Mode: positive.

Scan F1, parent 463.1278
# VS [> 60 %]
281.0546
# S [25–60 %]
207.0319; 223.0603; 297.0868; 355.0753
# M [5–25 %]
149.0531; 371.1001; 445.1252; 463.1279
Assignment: Reads as siloxane background ion. Estimated probability 0.95. tR 124 s.

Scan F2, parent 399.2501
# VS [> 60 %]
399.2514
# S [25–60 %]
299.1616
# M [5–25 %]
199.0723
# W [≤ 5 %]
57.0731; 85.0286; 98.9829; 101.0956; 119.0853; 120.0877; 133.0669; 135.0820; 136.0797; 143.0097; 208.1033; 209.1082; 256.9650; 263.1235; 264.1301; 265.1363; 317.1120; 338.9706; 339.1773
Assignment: Tentatively Tri(butoxyethyl)phosphate, CCCCOCCOP(=O)(OCCOCCCC)OCCOCCCC (C18H39O7P, [M+H]+). Class: Organic phosphoric acids and derivatives. Estimated probability 0.58. tR 70 s.
Chance of each structure for C18H39O7P [M+H]+: 67% Tri(butoxyethyl)phosphate, CCCCOCCOP(=O)(OCCOCCCC)OCCOCCCC | 8% tris[1-(2-methylpropoxy)ethyl] phosphate, CC(C)COC(C)OP(=O)(OC(C)OCC(C)C)OC(C)OCC(C)C | 25% something else
Fragment ions: 85.0286 C4H5O2+ | 101.0956 C6H13O+ | 119.0853 C9H11+ | 143.0097 C2H8O5P+ | 199.0723 C6H16O5P+ | 299.1616 C12H28O6P+ | 399.2514 C18H40O7P+ precursor

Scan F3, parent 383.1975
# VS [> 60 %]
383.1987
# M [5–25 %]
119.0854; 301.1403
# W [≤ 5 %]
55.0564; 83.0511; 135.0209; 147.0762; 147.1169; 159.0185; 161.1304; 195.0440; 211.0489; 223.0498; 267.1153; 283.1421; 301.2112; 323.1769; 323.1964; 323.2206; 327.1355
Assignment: Losses from the precursor: C4H8 to 327.1355, C2H4O2 to 323.1769. Fragments with one fitting formula: 147.1169 C11H15+, 147.0762 C5H11N2O3+, 119.0854 C9H11+. Formula: undetermined. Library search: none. tR 141 s.

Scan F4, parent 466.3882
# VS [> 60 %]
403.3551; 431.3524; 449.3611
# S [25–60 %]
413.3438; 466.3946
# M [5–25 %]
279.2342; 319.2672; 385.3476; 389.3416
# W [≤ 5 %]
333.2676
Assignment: A weak lead: FA 28:4;O2, C28H48O4, [M+NH4]+. Estimated probability 0.58. tR 120 s.
Fragment ions: 385.3476 C27H45O+ (CH7NO3 lost) | 389.3416 C26H45O2+ (C2H7NO2 lost) | 403.3551 C27H47O2+ (CH5NO2 lost) | 413.3438 C28H45O2+ (2 H2O + NH3 lost) | 431.3524 C28H47O3+ (H2O + NH3 lost) | 449.3611 C28H49O4+ (NH3 lost) | 466.3946 C28H52NO4+ precursor

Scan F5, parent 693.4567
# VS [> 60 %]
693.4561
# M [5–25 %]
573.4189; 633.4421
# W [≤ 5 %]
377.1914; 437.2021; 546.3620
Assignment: Tentative composition C34H70KO11+. Another ion of the same compound would help confirm this. tR 140 s.

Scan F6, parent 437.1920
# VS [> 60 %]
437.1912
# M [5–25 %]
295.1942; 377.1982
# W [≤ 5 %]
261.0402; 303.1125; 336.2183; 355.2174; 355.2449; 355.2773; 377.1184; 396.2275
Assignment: Candidate ion formulas, none certain: C21H29N2O8+ (score 0.24, explains 54%). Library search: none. tR 137 s.

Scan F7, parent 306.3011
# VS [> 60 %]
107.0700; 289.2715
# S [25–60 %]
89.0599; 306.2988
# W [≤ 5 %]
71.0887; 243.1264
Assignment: Fragments with one fitting formula: 107.0700 C4H11O3+, 89.0599 C4H9O2+. Often a marker: 89.0599 (polyethylene glycol unit); isomers are possible. Formula: undetermined. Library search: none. tR 143 s.

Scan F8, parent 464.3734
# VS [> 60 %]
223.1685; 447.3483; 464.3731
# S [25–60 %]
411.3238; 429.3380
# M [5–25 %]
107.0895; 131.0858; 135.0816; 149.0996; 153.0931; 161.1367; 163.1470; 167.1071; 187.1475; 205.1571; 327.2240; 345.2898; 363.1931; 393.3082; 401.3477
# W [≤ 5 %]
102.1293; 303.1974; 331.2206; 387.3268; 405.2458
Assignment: Ion C28H50NO4+, likely [M+NH4]+ of C28H46O4; structure open. Estimated probability 0.76. tR 111 s.
Fragment ions: 131.0858 C10H11+ | 167.1071 C10H15O2+ | 187.1475 C14H19+ | 223.1685 C14H23O2+ | 387.3268 C26H43O2+ (C2H7NO2 lost) | 411.3238 C28H43O2+ (2 H2O + NH3 lost) | 429.3380 C28H45O3+ (H2O + NH3 lost) | 447.3483 C28H47O4+ (NH3 lost) | 464.3731 C28H50NO4+ precursor

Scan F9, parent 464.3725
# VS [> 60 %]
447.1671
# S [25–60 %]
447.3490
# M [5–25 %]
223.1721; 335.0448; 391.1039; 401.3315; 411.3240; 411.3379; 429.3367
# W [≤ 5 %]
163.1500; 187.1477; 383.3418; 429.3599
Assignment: Tentative composition C28H50NO4+. This scan alone may not settle the call. tR 88 s.

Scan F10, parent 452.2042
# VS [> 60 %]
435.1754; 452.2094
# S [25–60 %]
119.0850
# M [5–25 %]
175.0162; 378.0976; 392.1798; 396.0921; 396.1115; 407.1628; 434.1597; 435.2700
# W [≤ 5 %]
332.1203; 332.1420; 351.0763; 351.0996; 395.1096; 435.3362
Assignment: Fragments with one fitting formula: 119.0850 C9H11+. Candidate ion formulas, none certain: C21H30N3O8+ (score 0.49, explains 38%). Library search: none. tR 59 s.

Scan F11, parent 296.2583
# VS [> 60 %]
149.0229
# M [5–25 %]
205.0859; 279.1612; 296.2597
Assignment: Tentative composition C18H34NO2+. Another ion of the same compound would help confirm this. Some main peaks are unassigned, so the spectrum may be mixed. tR 88 s.

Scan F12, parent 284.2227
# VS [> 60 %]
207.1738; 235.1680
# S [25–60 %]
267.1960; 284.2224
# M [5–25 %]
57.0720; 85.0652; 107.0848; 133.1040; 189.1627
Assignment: Tentatively Juvabione, COC(=O)C1=CCC(C(C)CC(=O)CC(C)C)CC1 (C16H26O3, [M+NH4]+). Class: Prenol lipids. Estimated probability 0.51. tR 63 s.
Chance of each structure for C16H26O3 [M+NH4]+: 51% Juvabione, COC(=O)C1=CCC(C(C)CC(=O)CC(C)C)CC1 | 49% something else
Fragment ions: 85.0652 C5H9O+ | 107.0848 C8H11+ | 207.1738 C14H23O+ (C2H7NO2 lost) | 267.1960 C16H27O3+ (NH3 lost) | 284.2224 C16H30NO3+ precursor

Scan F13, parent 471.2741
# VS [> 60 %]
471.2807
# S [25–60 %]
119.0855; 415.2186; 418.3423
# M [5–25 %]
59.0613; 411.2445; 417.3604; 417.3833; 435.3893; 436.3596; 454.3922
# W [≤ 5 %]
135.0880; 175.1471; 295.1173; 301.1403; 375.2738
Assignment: Fragments with one fitting formula: 119.0855 C9H11+, 59.0613 C2H7N2+. Formula: undetermined. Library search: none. tR 78 s.

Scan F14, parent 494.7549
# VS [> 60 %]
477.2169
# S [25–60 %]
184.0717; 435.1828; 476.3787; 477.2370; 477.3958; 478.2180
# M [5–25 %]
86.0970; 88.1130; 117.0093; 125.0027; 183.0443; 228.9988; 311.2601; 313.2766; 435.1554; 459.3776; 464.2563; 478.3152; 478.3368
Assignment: Fragments with one fitting formula: 88.1130 C5H14N+, 86.0970 C5H12N+. Formula: undetermined. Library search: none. tR 98 s.

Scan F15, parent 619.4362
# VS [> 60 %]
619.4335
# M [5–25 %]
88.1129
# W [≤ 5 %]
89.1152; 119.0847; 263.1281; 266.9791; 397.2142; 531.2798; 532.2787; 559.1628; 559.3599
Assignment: Fragments with one fitting formula: 119.0847 C9H11+, 88.1129 C5H14N+. Formula: undetermined. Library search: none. tR 122 s.

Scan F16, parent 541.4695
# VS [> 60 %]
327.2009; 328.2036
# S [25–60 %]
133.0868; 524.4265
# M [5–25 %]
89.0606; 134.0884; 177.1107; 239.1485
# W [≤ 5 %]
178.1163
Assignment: Fragments with one fitting formula: 133.0868 C6H13O3+, 89.0606 C4H9O2+. Often a marker: 133.0868 (polyethylene glycol unit), 89.0606 (polyethylene glycol unit); isomers are possible. Formula: undetermined. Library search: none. tR 146 s.

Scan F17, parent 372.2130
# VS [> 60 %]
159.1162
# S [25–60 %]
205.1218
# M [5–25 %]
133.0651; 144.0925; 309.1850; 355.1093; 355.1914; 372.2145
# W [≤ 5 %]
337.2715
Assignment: Fragments with one fitting formula: 159.1162 C12H15+. Candidate ion formulas, none certain: C17H30N3O6+ (score 0.12, explains 49%). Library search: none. tR 93 s.

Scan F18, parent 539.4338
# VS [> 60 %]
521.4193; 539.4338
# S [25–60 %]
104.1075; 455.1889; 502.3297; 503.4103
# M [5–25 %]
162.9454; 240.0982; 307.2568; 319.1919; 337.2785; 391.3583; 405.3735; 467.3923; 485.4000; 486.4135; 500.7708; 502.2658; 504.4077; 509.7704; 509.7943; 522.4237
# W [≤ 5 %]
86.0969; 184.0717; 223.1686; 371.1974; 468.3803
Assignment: Tentative composition C32H59O6+. This scan alone may not settle the call. tR 86 s.

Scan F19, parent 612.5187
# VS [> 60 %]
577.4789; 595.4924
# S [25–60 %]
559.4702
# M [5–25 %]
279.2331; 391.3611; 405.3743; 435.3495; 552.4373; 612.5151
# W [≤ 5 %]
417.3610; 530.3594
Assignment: Tentative composition C36H70NO6+. Another ion of the same compound would help confirm this. Estimated probability 0.64. tR 132 s.
Fragment ions: 279.2331 C18H31O2+ | 405.3743 C27H49O2+ | 559.4702 C36H63O4+ (2 H2O + NH3 lost) | 595.4924 C36H67O6+ (NH3 lost) | 612.5151 C36H70NO6+ precursor

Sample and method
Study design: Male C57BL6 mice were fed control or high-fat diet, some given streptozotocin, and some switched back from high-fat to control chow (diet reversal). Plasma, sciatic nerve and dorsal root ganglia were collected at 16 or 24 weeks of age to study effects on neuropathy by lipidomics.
Sample metadata: run type: pooled QC
Project: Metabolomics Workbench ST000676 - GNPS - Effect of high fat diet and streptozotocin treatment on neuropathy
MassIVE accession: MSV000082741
